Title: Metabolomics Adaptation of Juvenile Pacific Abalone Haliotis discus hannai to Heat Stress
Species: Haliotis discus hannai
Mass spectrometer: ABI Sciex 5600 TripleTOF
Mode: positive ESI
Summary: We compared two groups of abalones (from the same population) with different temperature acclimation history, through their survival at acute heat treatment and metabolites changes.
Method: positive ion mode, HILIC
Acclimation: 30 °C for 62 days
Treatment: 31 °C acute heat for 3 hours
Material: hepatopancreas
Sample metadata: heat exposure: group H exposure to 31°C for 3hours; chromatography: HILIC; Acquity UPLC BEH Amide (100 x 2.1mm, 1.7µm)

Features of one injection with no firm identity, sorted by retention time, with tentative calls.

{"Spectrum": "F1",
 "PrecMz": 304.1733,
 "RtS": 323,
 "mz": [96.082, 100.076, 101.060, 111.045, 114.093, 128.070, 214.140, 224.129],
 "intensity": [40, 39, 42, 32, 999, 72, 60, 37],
 "label": ["C6H10N+", "", "C5H9O2+", "", "C6H12NO+", "C6H10NO2+", "", ""]}
Assignment: Best ion formula, uncertain: C14H26NO6+. The call may need more than this one scan. (p = 0.69)

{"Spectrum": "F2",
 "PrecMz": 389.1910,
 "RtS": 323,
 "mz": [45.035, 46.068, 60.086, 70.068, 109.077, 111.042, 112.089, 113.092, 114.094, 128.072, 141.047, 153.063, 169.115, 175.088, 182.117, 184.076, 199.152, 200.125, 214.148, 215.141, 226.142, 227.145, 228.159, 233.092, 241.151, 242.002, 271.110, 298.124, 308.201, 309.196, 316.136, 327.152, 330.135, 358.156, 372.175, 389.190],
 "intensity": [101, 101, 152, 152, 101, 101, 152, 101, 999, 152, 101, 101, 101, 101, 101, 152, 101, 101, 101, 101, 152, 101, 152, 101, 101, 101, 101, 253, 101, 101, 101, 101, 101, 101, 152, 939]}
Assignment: Small ions: 109.077 C6H9N2+, 45.035 C2H5O+.

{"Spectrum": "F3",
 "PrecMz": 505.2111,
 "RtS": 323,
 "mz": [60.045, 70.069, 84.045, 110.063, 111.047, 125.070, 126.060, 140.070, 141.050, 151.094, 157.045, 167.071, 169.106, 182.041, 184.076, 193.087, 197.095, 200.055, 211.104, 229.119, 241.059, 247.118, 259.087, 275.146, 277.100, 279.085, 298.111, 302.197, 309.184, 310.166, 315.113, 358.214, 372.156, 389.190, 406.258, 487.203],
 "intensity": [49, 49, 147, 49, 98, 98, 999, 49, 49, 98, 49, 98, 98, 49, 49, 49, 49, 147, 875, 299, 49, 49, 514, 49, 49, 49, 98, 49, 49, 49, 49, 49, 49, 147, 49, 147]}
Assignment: Precursor loses H2O to 487.203. Small ions: 84.045 C4H6NO+.

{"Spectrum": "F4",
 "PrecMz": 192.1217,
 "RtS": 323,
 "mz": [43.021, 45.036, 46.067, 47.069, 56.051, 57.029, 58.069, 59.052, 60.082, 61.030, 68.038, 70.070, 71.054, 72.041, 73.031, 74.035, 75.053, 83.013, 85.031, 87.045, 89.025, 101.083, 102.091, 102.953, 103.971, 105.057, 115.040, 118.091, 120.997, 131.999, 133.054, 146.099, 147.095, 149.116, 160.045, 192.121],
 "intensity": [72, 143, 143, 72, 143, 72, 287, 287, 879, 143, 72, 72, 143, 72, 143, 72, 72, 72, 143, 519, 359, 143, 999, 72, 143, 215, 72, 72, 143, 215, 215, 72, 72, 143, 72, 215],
 "label": ["", "", "", "", "C3H6N+", "", "", "", "C3H10N+", "", "", "", "", "", "", "", "", "C4H3O2+", "", "C4H7O2+", "C3H5O3+", "", "C5H12NO+ (C3H6O3 lost)", "", "", "", "C5H7O3+ (C3H11NO lost)", "", "", "", "", "", "", "", "", ""]}
Assignment: Best ion formula, uncertain: C8H18NO4+. (p = 0.61)

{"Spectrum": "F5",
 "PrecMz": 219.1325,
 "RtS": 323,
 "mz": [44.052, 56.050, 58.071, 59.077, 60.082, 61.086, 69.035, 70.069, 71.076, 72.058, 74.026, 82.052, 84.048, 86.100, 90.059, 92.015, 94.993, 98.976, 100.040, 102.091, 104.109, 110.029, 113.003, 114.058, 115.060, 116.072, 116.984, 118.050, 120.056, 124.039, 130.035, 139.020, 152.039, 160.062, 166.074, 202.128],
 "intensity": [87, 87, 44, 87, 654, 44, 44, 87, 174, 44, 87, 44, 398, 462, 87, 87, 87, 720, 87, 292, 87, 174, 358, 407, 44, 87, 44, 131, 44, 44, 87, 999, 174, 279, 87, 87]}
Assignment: Precursor loses C3H9N to 160.062. Small ions: 118.050 C4H8NO3+, 104.109 C5H14NO+, 60.082 C3H10N+.

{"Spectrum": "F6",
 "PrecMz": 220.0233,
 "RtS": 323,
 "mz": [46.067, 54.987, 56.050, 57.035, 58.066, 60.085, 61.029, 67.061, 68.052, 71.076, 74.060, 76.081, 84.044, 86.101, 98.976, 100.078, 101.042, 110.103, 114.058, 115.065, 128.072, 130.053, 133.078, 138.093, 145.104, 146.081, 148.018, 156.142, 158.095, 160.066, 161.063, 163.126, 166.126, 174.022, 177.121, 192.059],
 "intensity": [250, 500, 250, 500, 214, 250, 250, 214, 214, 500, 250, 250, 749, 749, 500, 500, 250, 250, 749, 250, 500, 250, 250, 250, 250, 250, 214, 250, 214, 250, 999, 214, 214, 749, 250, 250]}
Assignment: Small ions: 61.029 C2H5O2+, 57.035 C3H5O+.

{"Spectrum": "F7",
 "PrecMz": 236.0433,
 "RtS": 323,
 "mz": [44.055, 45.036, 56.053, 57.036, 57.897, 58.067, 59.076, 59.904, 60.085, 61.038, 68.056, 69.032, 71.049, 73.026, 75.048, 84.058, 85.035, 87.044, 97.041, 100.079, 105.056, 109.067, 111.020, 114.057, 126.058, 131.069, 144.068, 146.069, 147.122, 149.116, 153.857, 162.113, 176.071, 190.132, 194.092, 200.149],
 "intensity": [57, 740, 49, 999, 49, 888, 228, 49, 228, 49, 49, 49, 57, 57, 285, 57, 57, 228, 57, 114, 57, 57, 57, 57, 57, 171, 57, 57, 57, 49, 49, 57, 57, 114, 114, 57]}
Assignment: Best ion formula, uncertain: C6H16KNO4P+. Another ion of the same compound would help confirm this. The spectrum may be mixed.

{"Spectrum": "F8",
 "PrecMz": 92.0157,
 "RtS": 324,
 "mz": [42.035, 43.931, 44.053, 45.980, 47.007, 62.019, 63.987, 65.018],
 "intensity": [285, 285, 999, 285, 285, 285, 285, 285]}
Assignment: Best ion formula, uncertain: C2H6NOS+. Another ion of the same compound would help confirm this. Some main peaks are unassigned, so the spectrum may be mixed.
